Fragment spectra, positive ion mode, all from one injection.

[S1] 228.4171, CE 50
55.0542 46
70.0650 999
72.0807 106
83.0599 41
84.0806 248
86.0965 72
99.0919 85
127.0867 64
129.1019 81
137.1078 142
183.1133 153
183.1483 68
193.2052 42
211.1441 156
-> Formula: undetermined. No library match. tR 9.0 min.

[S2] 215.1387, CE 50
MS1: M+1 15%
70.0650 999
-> Likely H-Pro-Val-OH, CC(C)C(NC(=O)C1CCCN1)C(=O)O or a close isomer (C10H18N2O3, [M+H]+). Likely class: Carboxylic acids and derivatives. tR 9.0 min.
Peaks:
  70.0650 C4H8N+
Ranked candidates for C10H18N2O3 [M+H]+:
  78% H-Pro-Val-OH, CC(C)C(NC(=O)C1CCCN1)C(=O)O
  22% other

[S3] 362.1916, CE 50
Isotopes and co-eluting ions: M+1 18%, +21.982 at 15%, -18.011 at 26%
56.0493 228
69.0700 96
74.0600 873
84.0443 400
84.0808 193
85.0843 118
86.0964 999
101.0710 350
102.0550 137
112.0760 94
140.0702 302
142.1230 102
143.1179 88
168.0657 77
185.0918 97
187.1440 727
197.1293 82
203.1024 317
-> Tentatively Thr-Glu-Ile, CCC(C)C(NC(=O)C(CCC(=O)O)NC(=O)C(N)C(C)O)C(=O)O or a related isomer (C15H27N3O7, [M+H]+). tR 9.0 min.
Peaks:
  203.1024 C8H15N2O4+
  187.1440 C9H19N2O2+
  185.0918 C8H13N2O3+
  168.0657 C8H10NO3+
  143.1179 C7H15N2O+
  142.1230 C8H16NO+
  140.0702 C7H10NO2+
  112.0760 C6H10NO+
  102.0550 C4H8NO2+
  101.0710 C4H9N2O+
  86.0964 C5H12N+
  84.0808 C5H10N+
  84.0443 C4H6NO+
  74.0600 C3H8NO+
  69.0700 C5H9+
  56.0493 C3H6N+
Ranked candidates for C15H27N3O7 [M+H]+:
  17% Thr-Glu-Ile, CCC(C)C(NC(=O)C(CCC(=O)O)NC(=O)C(N)C(C)O)C(=O)O
  3% Thr-Ile-Glu, CCC(C)C(NC(=O)C(N)C(C)O)C(=O)NC(CCC(=O)O)C(=O)O
  80% other

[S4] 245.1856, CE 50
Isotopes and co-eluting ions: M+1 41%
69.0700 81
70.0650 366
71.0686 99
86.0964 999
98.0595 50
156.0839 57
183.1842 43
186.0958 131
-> Low-mass fragments fit 86.0964 C5H12N+, 70.0650 C4H8N+, 69.0700 C5H9+. Formula: undetermined. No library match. tR 9.0 min.

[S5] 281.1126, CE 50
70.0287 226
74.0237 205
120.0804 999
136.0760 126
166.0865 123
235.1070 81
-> Likely Asp-Phe, NC(CC(=O)O)C(=O)NC(Cc1ccccc1)C(=O)O or a close isomer (C13H16N2O5, [M+H]+). The spectrum may be mixed. tR 9.0 min.
Peaks:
  235.1070 C12H15N2O3+
  166.0865 C9H12NO2+
  136.0760 C8H10NO+
  120.0804 C8H10N+
  74.0237 C2H4NO2+
  70.0287 C3H4NO+
Ranked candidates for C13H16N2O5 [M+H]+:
  12% beta-aspartyl-phenylalanine, NC(CC(=O)NC(Cc1ccccc1)C(=O)O)C(=O)O
  9% Asp-Phe, NC(CC(=O)O)C(=O)NC(Cc1ccccc1)C(=O)O
  79% other

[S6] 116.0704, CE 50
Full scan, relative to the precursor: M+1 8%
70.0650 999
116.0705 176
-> C5H10NO2+; most likely C5H9NO2 as [M+H]+. No structure assigned. Likely class: Carboxylic acids and derivatives. A better scan would help confirm this. tR 9.0 min.
Peaks:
  116.0705 C5H10NO2+ precursor
  70.0650 C4H8N+
Ranked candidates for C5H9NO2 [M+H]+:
  33% Proline, O=C(O)C1CCCN1
  67% other

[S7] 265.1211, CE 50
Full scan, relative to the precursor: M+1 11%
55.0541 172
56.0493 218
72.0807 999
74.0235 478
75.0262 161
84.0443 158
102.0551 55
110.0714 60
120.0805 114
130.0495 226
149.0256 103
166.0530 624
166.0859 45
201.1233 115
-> Tentatively CC(C)C(N)C(=O)NC(CC[S+](C)[O-])C(=O)O or a related isomer (C10H20N2O4S, [M+H]+). Likely class: Carboxylic acids and derivatives. tR 9.0 min.
Peaks:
  201.1233 C9H17N2O3+
  166.0859 C9H12NO2+
  166.0530 C5H12NO3S+
  149.0256 C5H9O3S+
  130.0495 C5H8NO3+
  120.0805 C8H10N+
  102.0551 C4H8NO2+
  84.0443 C4H6NO+
  74.0235 C2H4NO2+
  72.0807 C4H10N+
  56.0493 C3H6N+
  55.0541 C4H7+
Ranked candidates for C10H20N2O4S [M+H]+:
  65% CC(C)C(N)C(=O)NC(CC[S+](C)[O-])C(=O)O
  35% other

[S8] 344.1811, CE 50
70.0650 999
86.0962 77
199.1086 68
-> Tentatively Pro-Glu-Val, CC(C)C(NC(=O)C(CCC(=O)O)NC(=O)C1CCCN1)C(=O)O or a related isomer (C15H25N3O6, [M+H]+). tR 9.0 min.
Peaks:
  86.0962 C5H12N+
  70.0650 C4H8N+
Ranked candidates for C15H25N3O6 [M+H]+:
  45% Pro-Glu-Val, CC(C)C(NC(=O)C(CCC(=O)O)NC(=O)C1CCCN1)C(=O)O
  55% other

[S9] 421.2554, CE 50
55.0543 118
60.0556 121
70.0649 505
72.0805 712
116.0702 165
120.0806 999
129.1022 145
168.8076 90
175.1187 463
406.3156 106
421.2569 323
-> Tentatively Val-Phe-Arg, CC(C)C(N)C(=O)NC(Cc1ccccc1)C(=O)NC(CCCN=C(N)N)C(=O)O or a related isomer (C20H32N6O4, [M+H]+). Likely class: Polypeptides. tR 9.0 min.
Peaks:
  421.2569 C20H33N6O4+ precursor
  175.1187 C6H15N4O2+
  129.1022 C6H13N2O+
  120.0806 C8H10N+
  116.0702 C5H10NO2+
  72.0805 C4H10N+
  70.0649 C4H8N+
  55.0543 C4H7+
Ranked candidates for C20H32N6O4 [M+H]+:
  69% Val-Phe-Arg, CC(C)C(N)C(=O)NC(Cc1ccccc1)C(=O)NC(CCCN=C(N)N)C(=O)O
  31% other

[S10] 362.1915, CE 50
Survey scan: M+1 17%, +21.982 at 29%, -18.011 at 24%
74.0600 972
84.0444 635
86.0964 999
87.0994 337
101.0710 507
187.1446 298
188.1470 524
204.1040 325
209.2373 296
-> C15H28N3O7+; most likely C15H27N3O7 as [M+H]+. No structure assigned. tR 9.0 min.
Peaks:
  187.1446 C9H19N2O2+
  101.0710 C4H9N2O+
  86.0964 C5H12N+
  84.0444 C4H6NO+
  74.0600 C3H8NO+
Ranked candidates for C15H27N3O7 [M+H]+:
  9% Leu-Thr-Glu, CC(C)CC(N)C(=O)NC(C(=O)NC(CCC(=O)O)C(=O)O)C(C)O
  8% Thr-Ile-Glu, CCC(C)C(NC(=O)C(N)C(C)O)C(=O)NC(CCC(=O)O)C(=O)O
  6% Thr-Leu-Glu, CC(C)CC(NC(=O)C(N)C(C)O)C(=O)NC(CCC(=O)O)C(=O)O
  4% Ile-Thr-Glu, CCC(C)C(N)C(=O)NC(C(=O)NC(CCC(=O)O)C(=O)O)C(C)O
  3% CCC(C)C(NC(=O)C(N)C(C)O)C(=O)NC(C(=O)O)C(C)C(=O)O (in silico)
  70% other

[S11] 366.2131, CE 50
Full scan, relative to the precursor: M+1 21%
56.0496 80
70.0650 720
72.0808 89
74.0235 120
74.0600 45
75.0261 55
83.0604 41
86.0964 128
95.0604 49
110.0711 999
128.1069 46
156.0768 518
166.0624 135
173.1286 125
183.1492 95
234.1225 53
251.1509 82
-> Tentatively CCC(C)C(NC(=O)C1CCCN1)C(=O)NC(Cc1cnc[nH]1)C(=O)O or a related isomer (C17H27N5O4, [M+H]+). tR 9.0 min.
Peaks:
  234.1225 C12H16N3O2+
  183.1492 C10H19N2O+
  173.1286 C8H17N2O2+
  166.0624 C9H10O3+•
  156.0768 C6H10N3O2+
  128.1069 C7H14NO+
  110.0711 C5H8N3+
  95.0604 C5H7N2+
  86.0964 C5H12N+
  83.0604 C4H7N2+
  74.0600 C3H8NO+
  74.0235 C2H4NO2+
  72.0808 C4H10N+
  70.0650 C4H8N+
  56.0496 C3H6N+
Ranked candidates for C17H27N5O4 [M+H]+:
  18% CCC(C)C(NC(=O)C1CCCN1)C(=O)NC(Cc1cnc[nH]1)C(=O)O
  8% CC(C)CC(NC(=O)C1CCCN1)C(=O)NC(Cc1cnc[nH]1)C(=O)O
  74% other

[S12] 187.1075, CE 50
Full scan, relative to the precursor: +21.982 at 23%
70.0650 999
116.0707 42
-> Tentatively Alanyl-proline, CC(N)C(=O)N1CCCC1C(=O)O or a related isomer (C8H14N2O3, [M+H]+). tR 9.0 min.
Peaks:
  116.0707 C5H10NO2+
  70.0650 C4H8N+
Ranked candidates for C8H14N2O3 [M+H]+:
  62% Alanyl-proline, CC(N)C(=O)N1CCCC1C(=O)O
  38% other

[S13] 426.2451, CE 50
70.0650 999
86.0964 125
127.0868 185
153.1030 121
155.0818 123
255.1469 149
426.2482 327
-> Ion formula probably C18H32N7O5+. tR 9.0 min.
Peaks:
  426.2482 C18H32N7O5+ precursor
  255.1469 C13H21NO4+•
  155.0818 C7H11N2O2+
  153.1030 C8H13N2O+
  127.0868 C6H11N2O+
  86.0964 C5H12N+
  70.0650 C4H8N+
Ranked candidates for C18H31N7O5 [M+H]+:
  7% NCC(=O)N1CCCC1C(=O)NC(CCCN=C(N)N)C(=O)N1CCCC1C(=O)O
  6% N=C(N)NCCCC(NC(=O)C1CCCN1C(=O)C1CCCN1C(=O)CN)C(=O)O (in silico)
  87% other

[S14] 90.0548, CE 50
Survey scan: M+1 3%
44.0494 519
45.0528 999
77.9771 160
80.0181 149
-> Ion formula C3H8NO2+; adduct and structure open. May be an in-source fragment. Some main peaks are unassigned, so the spectrum may be mixed. tR 9.0 min.

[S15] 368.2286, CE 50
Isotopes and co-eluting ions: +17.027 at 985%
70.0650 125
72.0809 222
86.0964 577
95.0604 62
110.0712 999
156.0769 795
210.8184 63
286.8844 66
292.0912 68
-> C17H30N5O4+; most likely C17H29N5O4 as [M+H]+. No structure assigned. Likely class: Polypeptides. tR 9.0 min.
Peaks:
  156.0769 C6H10N3O2+
  110.0712 C5H8N3+
  95.0604 C5H7N2+
  86.0964 C5H12N+
  72.0809 C4H10N+
  70.0650 C4H8N+
Ranked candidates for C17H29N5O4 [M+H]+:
  30% CCC(C)C(N)C(=O)NC(C(=O)NC(Cc1cnc[nH]1)C(=O)O)C(C)C
  3% CC(C)CC(N)C(=O)NC(C(=O)NC(Cc1cnc[nH]1)C(=O)O)C(C)C
  67% other

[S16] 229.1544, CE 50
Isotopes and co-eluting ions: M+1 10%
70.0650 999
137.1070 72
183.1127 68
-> Tentatively Pro-ile, CCC(C)C(NC(=O)C1CCCN1)C(=O)O or a related isomer (C11H20N2O3, [M+H]+). Likely class: Carboxylic acids and derivatives. tR 9.0 min.
Peaks:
  183.1127 C9H15N2O2+
  137.1070 C8H13N2+
  70.0650 C4H8N+
Ranked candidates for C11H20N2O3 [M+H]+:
  42% Pro-ile, CCC(C)C(NC(=O)C1CCCN1)C(=O)O
  58% other

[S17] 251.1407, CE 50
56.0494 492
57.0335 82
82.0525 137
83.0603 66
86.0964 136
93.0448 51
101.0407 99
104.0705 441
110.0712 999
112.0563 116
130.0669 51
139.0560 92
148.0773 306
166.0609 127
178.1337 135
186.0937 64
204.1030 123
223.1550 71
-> Low-mass fragments fit 104.0705 C4H10NO2+, 93.0448 C5H5N2+, 86.0964 C5H12N+, 83.0603 C4H7N2+, 57.0335 C3H5O+, 56.0494 C3H6N+. Formula: undetermined. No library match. tR 9.0 min.

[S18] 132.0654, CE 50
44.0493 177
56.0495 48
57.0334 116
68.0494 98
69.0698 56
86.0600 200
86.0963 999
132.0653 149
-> Ion formula C5H10NO3+; adduct and structure open. Some main peaks are unassigned, so the spectrum may be mixed. The spectrum may be mixed. tR 9.0 min.

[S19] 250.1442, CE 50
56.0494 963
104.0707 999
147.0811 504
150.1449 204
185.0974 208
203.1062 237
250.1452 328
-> Low-mass fragments fit 104.0707 C4H10NO2+, 56.0494 C3H6N+. Formula: undetermined. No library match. tR 9.0 min.

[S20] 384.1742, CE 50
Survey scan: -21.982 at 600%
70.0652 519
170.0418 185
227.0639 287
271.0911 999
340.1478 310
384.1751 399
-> C15H27N3NaO7+; most likely C15H27N3O7 as [M+Na]+. No structure assigned. tR 9.0 min.
Peaks:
  384.1751 C15H27N3NaO7+ precursor
  340.1478 C13H23N3NaO6+
  227.0639 C7H12N2NaO5+
  170.0418 C5H9NNaO4+
  70.0652 C4H8N+

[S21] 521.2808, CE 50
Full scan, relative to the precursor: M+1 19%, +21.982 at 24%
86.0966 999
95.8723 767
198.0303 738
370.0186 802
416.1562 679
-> Ion formula probably C22H41N4O10+. Another ion of the same compound would help confirm this. Some main peaks are unassigned, so the spectrum may be mixed. tR 9.1 min.

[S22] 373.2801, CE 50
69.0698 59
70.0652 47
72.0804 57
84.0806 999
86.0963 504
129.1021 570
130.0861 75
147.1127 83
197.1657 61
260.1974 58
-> Tentatively Leu-Lys-Leu, CC(C)CC(N)C(=O)NC(CCCCN)C(=O)NC(CC(C)C)C(=O)O or a related isomer (C18H36N4O4, [M+H]+). Likely class: Polypeptides. tR 9.1 min.
Peaks:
  260.1974 C12H26N3O3+
  147.1127 C6H15N2O2+
  130.0861 C6H12NO2+
  129.1021 C6H13N2O+
  86.0963 C5H12N+
  84.0806 C5H10N+
  72.0804 C4H10N+
  70.0652 C4H8N+
  69.0698 C5H9+

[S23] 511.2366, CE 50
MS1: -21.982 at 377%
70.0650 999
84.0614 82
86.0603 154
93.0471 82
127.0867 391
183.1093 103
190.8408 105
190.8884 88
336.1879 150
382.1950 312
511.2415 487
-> C21H36N4NaO9+; most likely C21H36N4O9 as [M+Na]+. No structure assigned. tR 9.1 min.
Peaks:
  511.2415 C21H36N4NaO9+ precursor
  382.1950 C16H29N3NaO6+
  127.0867 C6H11N2O+
  86.0603 C4H8NO+
  70.0650 C4H8N+

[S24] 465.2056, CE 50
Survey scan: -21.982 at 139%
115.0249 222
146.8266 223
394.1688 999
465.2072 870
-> C18H30N6NaO7+; most likely C18H30N6O7 as [M+Na]+. No structure assigned. Likely class: Polypeptides. Another ion of the same compound would help confirm this. tR 9.1 min.
Peaks:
  465.2072 C18H30N6NaO7+ precursor
  394.1688 C15H25N5NaO6+

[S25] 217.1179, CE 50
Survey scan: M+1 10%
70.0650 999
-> C9H17N2O4+; most likely C9H16N2O4 as [M+H]+. No structure assigned. Likely class: Carboxylic acids and derivatives. A better scan would help confirm this. tR 9.1 min.
Peaks:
  70.0650 C4H8N+
Ranked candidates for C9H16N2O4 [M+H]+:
  40% prolylthreonine, CC(O)C(NC(=O)C1CCCN1)C(=O)O
  60% other

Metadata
Species: Escherichia coli
Acquired on: Thermo Orbitrap Exploris 240
Run details: time: 4 h; strain: clinical isolate; material: culture supernatant; treatment: untreated growth control
Title: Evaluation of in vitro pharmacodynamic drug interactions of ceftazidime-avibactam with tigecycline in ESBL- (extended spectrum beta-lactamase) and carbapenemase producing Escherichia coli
